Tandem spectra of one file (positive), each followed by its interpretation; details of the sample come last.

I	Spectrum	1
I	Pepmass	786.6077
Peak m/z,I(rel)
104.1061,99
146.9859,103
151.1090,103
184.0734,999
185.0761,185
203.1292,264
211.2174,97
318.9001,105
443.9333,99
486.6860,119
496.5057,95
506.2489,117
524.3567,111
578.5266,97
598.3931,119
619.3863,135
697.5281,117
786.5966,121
Ion formula probably C44H85NO8P+. This scan alone may not settle the call. tR 7.9 min.
Peak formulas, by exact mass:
  697.5281 = C44H74O4P+ loss of H11NO4
  578.5266 = C33H73NO4P+
  496.5057 = C32H66NO2+
  203.1292 = C10H19O4+
  184.0734 = C5H15NO4P+
  104.1061 = C5H14NO+

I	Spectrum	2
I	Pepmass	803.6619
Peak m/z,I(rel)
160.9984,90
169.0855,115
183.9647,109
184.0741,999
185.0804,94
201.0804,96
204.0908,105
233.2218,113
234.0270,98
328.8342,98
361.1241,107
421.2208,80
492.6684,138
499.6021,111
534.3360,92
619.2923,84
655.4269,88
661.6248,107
Composition C45H92N2O7P+; not identified further. This scan alone may not settle the call. tR 7.1 min.
Peak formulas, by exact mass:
  233.2218 = C12H29N2O2+
  184.0741 = C5H15NO4P+
  183.9647 = C2H3NO7P+
  169.0855 = C9H13O3+

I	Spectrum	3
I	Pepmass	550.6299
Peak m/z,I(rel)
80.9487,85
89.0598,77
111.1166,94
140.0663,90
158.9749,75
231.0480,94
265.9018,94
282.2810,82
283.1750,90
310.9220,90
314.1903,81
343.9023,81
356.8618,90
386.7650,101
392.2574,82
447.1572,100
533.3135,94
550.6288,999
Ion formula probably C38H80N+. This scan alone may not settle the call. tR 11.7 min.

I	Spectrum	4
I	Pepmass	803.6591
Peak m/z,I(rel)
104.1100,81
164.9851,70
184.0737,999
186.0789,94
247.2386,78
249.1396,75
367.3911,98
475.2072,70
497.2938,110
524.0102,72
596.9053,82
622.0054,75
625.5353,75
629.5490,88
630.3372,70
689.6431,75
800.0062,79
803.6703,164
Ion formula probably C45H92N2O7P+. tR 8.0 min.
Peak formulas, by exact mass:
  803.6703 = C45H92N2O7P+ precursor
  367.3911 = C25H51O+
  247.2386 = C13H31N2O2+
  184.0737 = C5H15NO4P+

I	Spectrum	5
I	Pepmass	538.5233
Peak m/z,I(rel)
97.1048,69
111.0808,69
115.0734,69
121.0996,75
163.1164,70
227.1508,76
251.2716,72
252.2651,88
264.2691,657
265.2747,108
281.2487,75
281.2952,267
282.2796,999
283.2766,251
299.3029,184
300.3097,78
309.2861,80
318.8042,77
A weak lead: Cer 34:1;O2, C34H67NO3, [M+H]+. tR 10.3 min.
Peak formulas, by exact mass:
  282.2796 = C18H36NO+
  281.2487 = C18H33O2+
  264.2691 = C18H34N+
  251.2716 = C18H35+
  111.0808 = C7H11O+

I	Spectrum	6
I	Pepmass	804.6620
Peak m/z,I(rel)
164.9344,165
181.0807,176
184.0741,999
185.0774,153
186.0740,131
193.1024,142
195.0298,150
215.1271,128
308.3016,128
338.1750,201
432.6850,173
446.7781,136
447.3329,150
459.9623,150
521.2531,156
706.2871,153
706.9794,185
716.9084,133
Ion formula probably C45H92N2O7P+. What was isolated is the M+1 isotope of that ion. tR 7.4 min.

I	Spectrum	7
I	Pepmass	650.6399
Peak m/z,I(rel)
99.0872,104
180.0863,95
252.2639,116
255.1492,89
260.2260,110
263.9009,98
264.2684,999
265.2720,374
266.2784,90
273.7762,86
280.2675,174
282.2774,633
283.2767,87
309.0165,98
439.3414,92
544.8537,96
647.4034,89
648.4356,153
Composition C42H84NO3+; not identified further. Class: Sphingolipids. This scan alone may not settle the call. tR 10.0 min.
Peak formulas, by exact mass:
  282.2774 = C18H36NO+
  264.2684 = C18H34N+

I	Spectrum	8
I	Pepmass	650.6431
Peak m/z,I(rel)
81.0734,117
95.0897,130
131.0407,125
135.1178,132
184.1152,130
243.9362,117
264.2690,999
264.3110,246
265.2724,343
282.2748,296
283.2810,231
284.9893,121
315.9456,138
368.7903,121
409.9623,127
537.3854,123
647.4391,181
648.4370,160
Likely the lipid Cer 42:1;O2 (C42H83NO3, [M+H]+). Some main peaks are unassigned, so the spectrum may be mixed. tR 11.3 min.

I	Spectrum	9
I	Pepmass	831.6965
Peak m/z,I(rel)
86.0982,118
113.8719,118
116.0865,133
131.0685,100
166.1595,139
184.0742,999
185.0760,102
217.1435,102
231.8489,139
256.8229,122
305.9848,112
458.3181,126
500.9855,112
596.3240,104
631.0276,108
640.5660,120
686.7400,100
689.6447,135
Ion formula probably C47H96N2O7P+. tR 7.4 min.
Peak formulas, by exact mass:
  217.1435 = C11H21O4+
  166.1595 = C11H20N+

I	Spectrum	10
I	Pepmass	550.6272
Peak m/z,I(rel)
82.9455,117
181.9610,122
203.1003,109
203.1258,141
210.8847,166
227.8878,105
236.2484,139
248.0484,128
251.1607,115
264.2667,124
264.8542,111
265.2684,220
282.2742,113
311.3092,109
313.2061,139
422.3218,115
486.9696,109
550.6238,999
Ion formula probably C38H80N+. This scan alone may not settle the call. Some main peaks are unassigned, so the spectrum may be mixed. tR 11.0 min.

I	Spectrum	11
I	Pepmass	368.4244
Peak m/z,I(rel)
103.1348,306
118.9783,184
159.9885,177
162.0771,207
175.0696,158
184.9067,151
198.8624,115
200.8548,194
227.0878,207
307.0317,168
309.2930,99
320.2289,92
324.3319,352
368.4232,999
Ion formula probably C25H54N+. This scan alone may not settle the call. Some main peaks are unassigned, so the spectrum may be mixed. tR 12.0 min.

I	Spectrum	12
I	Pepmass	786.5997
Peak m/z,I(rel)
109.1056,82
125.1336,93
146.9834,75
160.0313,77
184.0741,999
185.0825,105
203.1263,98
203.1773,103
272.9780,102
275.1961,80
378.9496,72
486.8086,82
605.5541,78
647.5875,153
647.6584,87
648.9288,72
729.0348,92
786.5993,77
Ion formula probably C44H85NO8P+. Class: Glycerophospholipids. tR 7.9 min.
Peak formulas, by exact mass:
  786.5993 = C44H85NO8P+ precursor
  203.1263 = C10H19O4+
  184.0741 = C5H15NO4P+
  146.9834 = C4H4O4P+
  125.1336 = C9H17+

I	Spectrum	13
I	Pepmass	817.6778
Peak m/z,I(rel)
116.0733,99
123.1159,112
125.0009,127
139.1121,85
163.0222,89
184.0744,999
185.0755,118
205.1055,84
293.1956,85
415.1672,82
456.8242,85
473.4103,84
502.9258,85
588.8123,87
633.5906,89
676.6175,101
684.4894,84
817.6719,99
Likely the lipid PC O-38:2 (C46H90NO7P, [M+NH4]+). tR 7.6 min.
Peak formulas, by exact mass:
  817.6719 = C46H94N2O7P+ precursor
  473.4103 = C28H58O3P+
  139.1121 = C9H15O+
  125.0009 = C2H6O4P+
  123.1159 = C9H15+

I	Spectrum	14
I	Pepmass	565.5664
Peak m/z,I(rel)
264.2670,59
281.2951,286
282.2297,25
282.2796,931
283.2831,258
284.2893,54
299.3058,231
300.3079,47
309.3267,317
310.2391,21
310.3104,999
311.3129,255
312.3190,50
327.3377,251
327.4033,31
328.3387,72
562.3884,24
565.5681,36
[M+H]+ of C36H72N2O2; probably N-[2-(hexadecanoylamino)ethyl]octadecanamide, CCCCCCCCCCCCCCCCCC(=O)NCCNC(=O)CCCCCCCCCCCCCCC or a near isomer. tR 10.4 min.
Peak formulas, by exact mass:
  565.5681 = C36H73N2O2+ precursor
  327.3377 = C20H43N2O+
  310.3104 = C20H40NO+
  309.3267 = C20H41N2+
  299.3058 = C18H39N2O+
  282.2796 = C18H36NO+
  281.2951 = C18H37N2+
  264.2670 = C18H34N+
Possible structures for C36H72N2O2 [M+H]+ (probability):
  N-[2-(hexadecanoylamino)ethyl]octadecanamide, CCCCCCCCCCCCCCCCCC(=O)NCCNC(=O)CCCCCCCCCCCCCCC (0.72)
  other (0.28)

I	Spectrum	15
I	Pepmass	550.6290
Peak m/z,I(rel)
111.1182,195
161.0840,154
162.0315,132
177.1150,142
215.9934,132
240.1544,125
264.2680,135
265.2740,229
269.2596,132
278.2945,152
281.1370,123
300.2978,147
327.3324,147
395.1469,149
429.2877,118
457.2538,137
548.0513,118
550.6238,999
Ion formula probably C38H80N+. Some main peaks are unassigned, so the spectrum may be mixed. tR 10.3 min.

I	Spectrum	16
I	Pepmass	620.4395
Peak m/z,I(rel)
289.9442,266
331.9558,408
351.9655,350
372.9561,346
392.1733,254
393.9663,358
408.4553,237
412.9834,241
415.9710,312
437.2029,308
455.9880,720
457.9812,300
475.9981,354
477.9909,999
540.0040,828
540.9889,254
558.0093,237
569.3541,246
Ion formula probably C32H62NO10+. This spectrum alone may not be enough to confirm it. Some main peaks are unassigned, so the spectrum may be mixed. tR 7.7 min.

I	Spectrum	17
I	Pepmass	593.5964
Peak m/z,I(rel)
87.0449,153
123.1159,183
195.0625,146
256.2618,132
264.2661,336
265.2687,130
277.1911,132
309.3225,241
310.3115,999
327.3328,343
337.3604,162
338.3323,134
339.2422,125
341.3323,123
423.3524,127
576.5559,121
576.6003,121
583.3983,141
Ion formula probably C38H77N2O2+. tR 9.9 min.

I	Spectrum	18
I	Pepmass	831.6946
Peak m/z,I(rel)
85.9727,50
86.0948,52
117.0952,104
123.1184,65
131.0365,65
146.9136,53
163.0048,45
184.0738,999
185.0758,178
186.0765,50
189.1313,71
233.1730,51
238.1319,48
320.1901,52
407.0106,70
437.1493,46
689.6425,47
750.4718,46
Ion formula probably C47H96N2O7P+. Class: Glycerophospholipids. tR 9.6 min.
Peak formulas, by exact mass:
  233.1730 = C12H25O4+
  184.0738 = C5H15NO4P+

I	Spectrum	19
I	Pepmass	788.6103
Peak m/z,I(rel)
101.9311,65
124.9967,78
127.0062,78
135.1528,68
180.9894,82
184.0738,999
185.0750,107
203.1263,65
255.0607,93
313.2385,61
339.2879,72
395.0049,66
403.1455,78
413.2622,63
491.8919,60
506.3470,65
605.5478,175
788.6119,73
A weak lead: PC 36:1, C44H86NO8P, [M+H]+. tR 8.2 min.
Peak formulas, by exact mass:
  788.6119 = C44H87NO8P+ precursor
  605.5478 = C39H73O4+
  339.2879 = C21H39O3+
  313.2385 = C18H33O4+
  203.1263 = C10H19O4+
  184.0738 = C5H15NO4P+
  180.9894 = C4H6O6P+

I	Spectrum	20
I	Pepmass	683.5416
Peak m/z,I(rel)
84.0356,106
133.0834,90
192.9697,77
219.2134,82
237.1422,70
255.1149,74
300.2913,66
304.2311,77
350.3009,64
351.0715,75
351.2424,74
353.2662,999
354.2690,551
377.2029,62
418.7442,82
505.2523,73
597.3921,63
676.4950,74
Composition C38H76NaO8+; not identified further. This scan alone may not settle the call. tR 8.4 min.

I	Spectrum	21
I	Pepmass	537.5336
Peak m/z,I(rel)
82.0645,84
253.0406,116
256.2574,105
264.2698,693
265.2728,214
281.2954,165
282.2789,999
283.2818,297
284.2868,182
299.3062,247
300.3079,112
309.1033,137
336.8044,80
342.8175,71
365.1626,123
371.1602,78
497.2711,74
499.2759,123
Ion C34H69N2O2+, likely [M+H]+ of C34H68N2O2; structure open. This scan alone may not settle the call. tR 10.3 min.
Peak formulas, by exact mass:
  299.3062 = C18H39N2O+
  282.2789 = C18H36NO+
  281.2954 = C18H37N2+
  264.2698 = C18H34N+
  82.0645 = C5H8N+
Possible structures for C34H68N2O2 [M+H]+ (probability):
  N-[2-(hexadecanoylamino)ethyl]hexadecanamide, CCCCCCCCCCCCCCCC(=O)NCCNC(=O)CCCCCCCCCCCCCCC (0.28)
  other (0.72)

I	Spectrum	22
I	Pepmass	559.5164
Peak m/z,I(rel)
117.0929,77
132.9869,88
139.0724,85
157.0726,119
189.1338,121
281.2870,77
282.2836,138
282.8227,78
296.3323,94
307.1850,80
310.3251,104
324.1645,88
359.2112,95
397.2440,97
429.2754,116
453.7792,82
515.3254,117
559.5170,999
Ion formula probably C34H68N2NaO2+. This ion alone may not settle the call. tR 10.4 min.

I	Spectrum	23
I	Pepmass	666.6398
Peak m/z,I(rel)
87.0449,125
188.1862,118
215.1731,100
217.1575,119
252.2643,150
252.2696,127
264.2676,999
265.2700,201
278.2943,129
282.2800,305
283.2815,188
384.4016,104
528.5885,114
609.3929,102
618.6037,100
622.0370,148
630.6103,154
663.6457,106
Likely the lipid Cer 42:1;O3 (C42H83NO4, [M+H]+). tR 10.4 min.

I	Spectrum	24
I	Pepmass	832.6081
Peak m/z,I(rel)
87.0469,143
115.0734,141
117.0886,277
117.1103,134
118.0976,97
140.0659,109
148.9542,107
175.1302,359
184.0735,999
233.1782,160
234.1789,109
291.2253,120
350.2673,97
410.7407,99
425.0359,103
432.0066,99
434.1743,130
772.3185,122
A weak lead: PS 39:1, C45H86NO10P, [M+H]+. tR 6.7 min.

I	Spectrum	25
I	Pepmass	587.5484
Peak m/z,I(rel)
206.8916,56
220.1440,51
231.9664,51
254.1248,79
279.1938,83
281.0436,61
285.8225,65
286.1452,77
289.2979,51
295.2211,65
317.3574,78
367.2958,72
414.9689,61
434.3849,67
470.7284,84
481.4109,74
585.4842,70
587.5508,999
Composition C36H72N2NaO2+; not identified further. This ion alone may not settle the call. tR 10.4 min.

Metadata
Acquired on: maXis
Preparation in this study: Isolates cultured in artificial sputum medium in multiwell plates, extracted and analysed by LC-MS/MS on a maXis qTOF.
This injection: run type: pooled QC
Study: CF Strains ASM Media
Keywords: Cystic Fibrosis, isolates, pathogen
